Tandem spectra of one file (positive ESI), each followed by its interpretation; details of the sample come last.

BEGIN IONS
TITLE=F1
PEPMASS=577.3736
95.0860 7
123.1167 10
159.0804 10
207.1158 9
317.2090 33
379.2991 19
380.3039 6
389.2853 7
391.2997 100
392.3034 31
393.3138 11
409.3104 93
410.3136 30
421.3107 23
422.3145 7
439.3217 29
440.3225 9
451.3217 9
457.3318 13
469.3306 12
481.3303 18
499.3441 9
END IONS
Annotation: Likely formula C33H52O8 ([M+H]+, ion C33H53O8+). Retention time: 10.6 min.

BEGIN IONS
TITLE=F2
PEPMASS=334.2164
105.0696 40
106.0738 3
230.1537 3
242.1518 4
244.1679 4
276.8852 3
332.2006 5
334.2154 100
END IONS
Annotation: Best ion formula, uncertain: C23H28NO+. Retention time: 12.3 min.
Annotated peaks: 105.0696: C8H9+; 230.1537: C15H20NO+ (loss of C8H8); 334.2154: C23H28NO+ precursor

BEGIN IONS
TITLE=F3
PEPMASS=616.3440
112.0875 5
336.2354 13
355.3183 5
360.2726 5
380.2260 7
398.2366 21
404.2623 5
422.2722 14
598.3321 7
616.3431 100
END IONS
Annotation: Neutral losses: H2O to 598.3321. Retention time: 11.9 min.

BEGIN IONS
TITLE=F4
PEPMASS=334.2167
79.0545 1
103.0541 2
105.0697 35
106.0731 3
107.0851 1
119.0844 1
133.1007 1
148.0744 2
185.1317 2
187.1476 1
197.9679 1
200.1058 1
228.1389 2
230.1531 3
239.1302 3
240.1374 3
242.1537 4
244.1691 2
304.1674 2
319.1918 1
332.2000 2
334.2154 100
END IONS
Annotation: [M+H]+ of C23H27NO; best candidate, uncertain: C=C1CCCC2(C)C=C3C(=C(C)C(=O)N3CCc3ccccc3)CC12. Retention time: 12.3 min.
Ranked candidates for C23H27NO [M+H]+: C=C1CCCC2(C)C=C3C(=C(C)C(=O)N3CCc3ccccc3)CC12: 0.60; not listed: 0.40
Annotated peaks: 103.0541: C8H7+; 105.0697: C8H9+; 185.1317: C14H17+ (loss of C9H11NO); 228.1389: C15H18NO+ (loss of C8H10); 230.1531: C15H20NO+ (loss of C8H8); 240.1374: C16H18NO+ (loss of C7H10); 242.1537: C16H20NO+ (loss of C7H8); 244.1691: C16H22NO+ (loss of C7H6); 334.2154: C23H28NO+ precursor

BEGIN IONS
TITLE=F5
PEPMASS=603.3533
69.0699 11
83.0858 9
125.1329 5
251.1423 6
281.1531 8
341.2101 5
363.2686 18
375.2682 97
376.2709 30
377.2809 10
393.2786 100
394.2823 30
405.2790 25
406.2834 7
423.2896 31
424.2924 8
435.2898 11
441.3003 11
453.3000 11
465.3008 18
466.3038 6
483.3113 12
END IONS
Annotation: Likely formula C34H50O9 ([M+H]+, ion C34H51O9+). Class: Steroids and steroid derivatives. Retention time: 11.4 min.
Annotated peaks: 69.0699: C5H9+; 83.0858: C6H11+; 125.1329: C9H17+; 251.1423: C18H19O+; 281.1531: C19H21O2+; 341.2101: C22H29O3+; 363.2686: C26H35O+; 375.2682: C27H35O+; 393.2786: C27H37O2+; 405.2790: C28H37O2+ (loss of C6H14O7); 423.2896: C28H39O3+ (loss of C6H12O6); 435.2898: C29H39O3+ (loss of C5H12O6); 441.3003: C28H41O4+ (loss of C6H10O5); 453.3000: C29H41O4+ (loss of C5H10O5); 465.3008: C30H41O4+ (loss of C4H10O5); 483.3113: C30H43O5+ (loss of C4H8O4)

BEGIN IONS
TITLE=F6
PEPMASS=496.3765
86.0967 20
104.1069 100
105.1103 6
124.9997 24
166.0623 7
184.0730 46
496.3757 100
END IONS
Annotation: Probably LPC O-17:0, C25H54NO6P, as [M+H]+. Retention time: 11.4 min.
Annotated peaks: 86.0967: C5H12N+; 104.1069: C5H14NO+; 124.9997: C2H6O4P+; 166.0623: C5H13NO3P+; 184.0730: C5H15NO4P+; 496.3757: C25H55NO6P+ precursor

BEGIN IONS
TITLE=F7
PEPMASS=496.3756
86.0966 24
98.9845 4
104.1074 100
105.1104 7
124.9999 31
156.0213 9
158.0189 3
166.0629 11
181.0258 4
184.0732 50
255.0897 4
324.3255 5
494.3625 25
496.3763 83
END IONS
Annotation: Probably LPC O-17:0, C25H54NO6P, as [M+H]+. Retention time: 11.3 min.
Annotated peaks: 86.0966: C5H12N+; 104.1074: C5H14NO+; 124.9999: C2H6O4P+; 166.0629: C5H13NO3P+; 184.0732: C5H15NO4P+; 324.3255: C21H42NO+ (loss of C4H13O5P); 496.3763: C25H55NO6P+ precursor

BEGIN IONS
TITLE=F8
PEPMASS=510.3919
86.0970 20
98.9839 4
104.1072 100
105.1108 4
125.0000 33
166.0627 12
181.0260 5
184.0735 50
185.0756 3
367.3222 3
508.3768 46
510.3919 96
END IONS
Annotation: Likely formula C26H56NO6P ([M+H]+, ion C26H57NO6P+). Class: Glycerophospholipids. Retention time: 12.4 min.
Annotated peaks: 86.0970: C5H12N+; 104.1072: C5H14NO+; 125.0000: C2H6O4P+; 166.0627: C5H13NO3P+; 181.0260: C5H10O5P+; 184.0735: C5H15NO4P+; 510.3919: C26H57NO6P+ precursor

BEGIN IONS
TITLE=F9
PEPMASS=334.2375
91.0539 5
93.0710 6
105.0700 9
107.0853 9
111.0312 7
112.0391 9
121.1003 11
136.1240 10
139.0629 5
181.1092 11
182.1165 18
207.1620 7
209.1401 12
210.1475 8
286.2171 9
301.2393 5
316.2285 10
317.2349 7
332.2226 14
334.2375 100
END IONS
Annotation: Ion formula C20H32NO3+; adduct and structure open. Retention time: 10.8 min.
Annotated peaks: 91.0539: C7H7+; 105.0700: C8H9+; 107.0853: C8H11+; 111.0312: C5H5NO2+•; 112.0391: C5H6NO2+; 121.1003: C9H13+; 139.0629: C7H9NO2+•; 181.1092: C10H15NO2+•; 207.1620: C13H21NO+•; 209.1401: C12H19NO2+•; 286.2171: C19H28NO+ (loss of CH4O2); 317.2349: C20H31NO2+•; 334.2375: C20H32NO3+ precursor

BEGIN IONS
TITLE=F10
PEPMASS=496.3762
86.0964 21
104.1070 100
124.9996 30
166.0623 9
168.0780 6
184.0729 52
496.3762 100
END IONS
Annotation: Probably LPC O-17:0, C25H54NO6P, as [M+H]+. Retention time: 10.9 min.
Annotated peaks: 86.0964: C5H12N+; 104.1070: C5H14NO+; 124.9996: C2H6O4P+; 166.0623: C5H13NO3P+; 168.0780: C5H15NO3P+; 184.0729: C5H15NO4P+; 496.3762: C25H55NO6P+ precursor

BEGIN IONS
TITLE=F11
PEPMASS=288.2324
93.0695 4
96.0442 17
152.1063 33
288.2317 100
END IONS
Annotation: Likely formula C19H29NO ([M+H]+, ion C19H30NO+). Class: Phenol ethers. Retention time: 12.3 min.
Annotated peaks: 93.0695: C7H9+ (loss of C12H21NO); 96.0442: C5H6NO+ (loss of C14H24); 152.1063: C9H14NO+ (loss of C10H16); 288.2317: C19H30NO+ precursor

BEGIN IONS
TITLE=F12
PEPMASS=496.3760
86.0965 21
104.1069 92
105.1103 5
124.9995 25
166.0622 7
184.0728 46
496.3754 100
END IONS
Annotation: Probably LPC O-17:0, C25H54NO6P, as [M+H]+. Retention time: 11.4 min.
Annotated peaks: 86.0965: C5H12N+; 104.1069: C5H14NO+; 124.9995: C2H6O4P+; 166.0622: C5H13NO3P+; 184.0728: C5H15NO4P+; 496.3754: C25H55NO6P+ precursor

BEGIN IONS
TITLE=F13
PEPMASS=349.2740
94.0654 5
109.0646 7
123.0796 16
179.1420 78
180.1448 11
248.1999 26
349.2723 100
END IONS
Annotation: Likely formula C22H36O3 ([M+H]+, ion C22H37O3+). This scan alone may not settle the call. Retention time: 12.3 min.
Ranked candidates for C22H36O3 [M+H]+: 12,15-Epoxy-13,14-dimethyleicosa-10,12,14-trienoic acid, CCCCCc1oc(C=CCCCCCCCCC(=O)O)c(C)c1C: 0.42; not listed: 0.58
Annotated peaks: 109.0646: C7H9O+; 123.0796: C8H11O+; 179.1420: C12H19O+ (loss of C10H18O2); 349.2723: C22H37O3+ precursor

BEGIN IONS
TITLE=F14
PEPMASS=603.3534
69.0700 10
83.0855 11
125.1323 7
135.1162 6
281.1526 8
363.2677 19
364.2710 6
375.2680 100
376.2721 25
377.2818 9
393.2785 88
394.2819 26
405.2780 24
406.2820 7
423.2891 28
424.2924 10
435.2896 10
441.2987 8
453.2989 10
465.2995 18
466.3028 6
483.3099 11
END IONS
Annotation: Likely formula C34H50O9 ([M+H]+, ion C34H51O9+). Class: Steroids and steroid derivatives. Retention time: 11.5 min.
Annotated peaks: 69.0700: C5H9+; 83.0855: C6H11+; 125.1323: C9H17+; 135.1162: C10H15+; 281.1526: C19H21O2+; 363.2677: C26H35O+; 375.2680: C27H35O+; 393.2785: C27H37O2+; 405.2780: C28H37O2+ (loss of C6H14O7); 423.2891: C28H39O3+ (loss of C6H12O6); 435.2896: C29H39O3+ (loss of C5H12O6); 441.2987: C28H41O4+ (loss of C6H10O5); 453.2989: C29H41O4+ (loss of C5H10O5); 465.2995: C30H41O4+ (loss of C4H10O5); 483.3099: C30H43O5+ (loss of C4H8O4)

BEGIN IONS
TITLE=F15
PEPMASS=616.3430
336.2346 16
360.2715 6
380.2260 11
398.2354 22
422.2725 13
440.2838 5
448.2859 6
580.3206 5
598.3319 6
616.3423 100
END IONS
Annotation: Neutral losses: H2O to 598.3319, 2 H2O to 580.3206. Candidate ion formulas, none certain: C31H55NO7PS+, score 0.14. Retention time: 11.9 min.

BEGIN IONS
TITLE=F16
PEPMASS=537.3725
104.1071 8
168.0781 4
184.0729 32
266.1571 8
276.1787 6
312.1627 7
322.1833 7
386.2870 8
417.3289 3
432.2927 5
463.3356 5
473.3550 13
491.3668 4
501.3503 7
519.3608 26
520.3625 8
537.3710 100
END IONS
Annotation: Neutral losses: H2O to 519.3608, 2 H2O to 501.3503, CH2O2 to 491.3668, CH2O2 + H2O to 473.3550. Candidate ion formulas, none certain: C30H53N2O4S+, score 0.84. If right, neutral C30H52N2O4S, [M+H]+. Under C30H53N2O4S+: fragment formulas: 519.3608 C30H51N2O3S+, 501.3503 C30H49N2O2S+, 491.3668 C29H51N2O2S+, 473.3550 C29H49N2OS+, 463.3356 C27H47N2O2S+, 432.2927 C26H42NO2S+, 417.3289 C26H45N2S+, 386.2870 C25H40NS+, 322.1833 C18H28NO2S+, 312.1627 C16H26NO3S+, 276.1787 C17H26NS+, 266.1571 C15H24NOS+, 104.1071 C5H14NO+. Retention time: 12.2 min.

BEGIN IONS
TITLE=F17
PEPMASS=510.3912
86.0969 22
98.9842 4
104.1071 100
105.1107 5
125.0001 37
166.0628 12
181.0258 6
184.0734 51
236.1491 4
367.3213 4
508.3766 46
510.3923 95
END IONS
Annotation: Likely formula C26H56NO6P ([M+H]+, ion C26H57NO6P+). Class: Glycerophospholipids. Retention time: 12.5 min.
Annotated peaks: 86.0969: C5H12N+; 104.1071: C5H14NO+; 125.0001: C2H6O4P+; 166.0628: C5H13NO3P+; 181.0258: C5H10O5P+; 184.0734: C5H15NO4P+; 367.3213: C23H43O3+ (loss of C3H14NO3P); 510.3923: C26H57NO6P+ precursor

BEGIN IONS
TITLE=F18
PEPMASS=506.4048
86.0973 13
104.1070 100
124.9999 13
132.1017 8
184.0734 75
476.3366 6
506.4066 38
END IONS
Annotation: Fragments with one fitting formula: 132.1017 C6H14NO2+, 104.1070 C5H14NO+. Retention time: 10.7 min.

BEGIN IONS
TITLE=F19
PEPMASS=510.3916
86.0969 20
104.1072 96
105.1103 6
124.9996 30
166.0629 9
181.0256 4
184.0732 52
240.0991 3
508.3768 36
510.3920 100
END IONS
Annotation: Likely formula C26H56NO6P ([M+H]+, ion C26H57NO6P+). Class: Glycerophospholipids. Retention time: 12.4 min.
Annotated peaks: 86.0969: C5H12N+; 104.1072: C5H14NO+; 124.9996: C2H6O4P+; 166.0629: C5H13NO3P+; 181.0256: C5H10O5P+; 184.0732: C5H15NO4P+; 510.3920: C26H57NO6P+ precursor

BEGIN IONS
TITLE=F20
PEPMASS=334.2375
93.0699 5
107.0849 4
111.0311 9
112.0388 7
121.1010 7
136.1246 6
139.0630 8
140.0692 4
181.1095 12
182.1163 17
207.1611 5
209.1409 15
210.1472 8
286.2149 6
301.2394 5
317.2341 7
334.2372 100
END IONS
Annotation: Ion formula C20H32NO3+; adduct and structure open. Retention time: 10.7 min.
Annotated peaks: 93.0699: C7H9+; 107.0849: C8H11+; 111.0311: C5H5NO2+•; 112.0388: C5H6NO2+; 121.1010: C9H13+; 139.0630: C7H9NO2+•; 181.1095: C10H15NO2+•; 207.1611: C13H21NO+•; 209.1409: C12H19NO2+•; 317.2341: C20H31NO2+•; 334.2372: C20H32NO3+ precursor

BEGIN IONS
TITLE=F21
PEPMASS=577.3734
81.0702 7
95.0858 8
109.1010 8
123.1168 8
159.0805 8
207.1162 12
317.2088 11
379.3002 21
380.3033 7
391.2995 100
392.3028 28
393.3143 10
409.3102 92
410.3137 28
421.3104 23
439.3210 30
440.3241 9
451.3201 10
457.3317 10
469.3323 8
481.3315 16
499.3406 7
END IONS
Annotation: Likely formula C33H52O8 ([M+H]+, ion C33H53O8+). Class: Steroids and steroid derivatives. Retention time: 10.6 min.
Annotated peaks: 81.0702: C6H9+; 95.0858: C7H11+; 109.1010: C8H13+; 123.1168: C9H15+; 159.0805: C11H11O+; 207.1162: C16H15+; 379.3002: C27H39O+ (loss of C6H14O7); 393.3143: C28H41O+ (loss of C5H12O7); 409.3102: C28H41O2+ (loss of C5H12O6); 439.3210: C29H43O3+ (loss of C4H10O5); 451.3201: C30H43O3+ (loss of C3H10O5); 457.3317: C29H45O4+ (loss of C4H8O4); 469.3323: C30H45O4+ (loss of C3H8O4); 481.3315: C31H45O4+ (loss of C2H8O4); 499.3406: C31H47O5+ (loss of C2H6O3)

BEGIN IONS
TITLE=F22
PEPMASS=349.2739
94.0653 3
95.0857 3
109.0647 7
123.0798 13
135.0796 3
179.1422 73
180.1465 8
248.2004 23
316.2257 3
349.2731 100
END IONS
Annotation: Tentatively 12,15-Epoxy-13,14-dimethyleicosa-10,12,14-trienoic acid, CCCCCc1oc(C=CCCCCCCCCC(=O)O)c(C)c1C or a related isomer (C22H36O3, [M+H]+). Retention time: 12.4 min.
Ranked candidates for C22H36O3 [M+H]+: 12,15-Epoxy-13,14-dimethyleicosa-10,12,14-trienoic acid, CCCCCc1oc(C=CCCCCCCCCC(=O)O)c(C)c1C: 0.31; 10-(4-octylfuran-3-yl)dec-8-enoic acid, CCCCCCCCc1cocc1CC=CCCCCCCC(=O)O: 0.04; not listed: 0.65
Annotated peaks: 95.0857: C7H11+; 109.0647: C7H9O+; 123.0798: C8H11O+; 135.0796: C9H11O+; 179.1422: C12H19O+ (loss of C10H18O2); 349.2731: C22H37O3+ precursor

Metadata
Species: Verongula (sponge)
Sample: extract: dichloromethane-methanol (1:1); method: C18 reversed phase, positive ESI, Bruker ImpactII Qq-TOF; material: frozen sponge tissue
Dataset: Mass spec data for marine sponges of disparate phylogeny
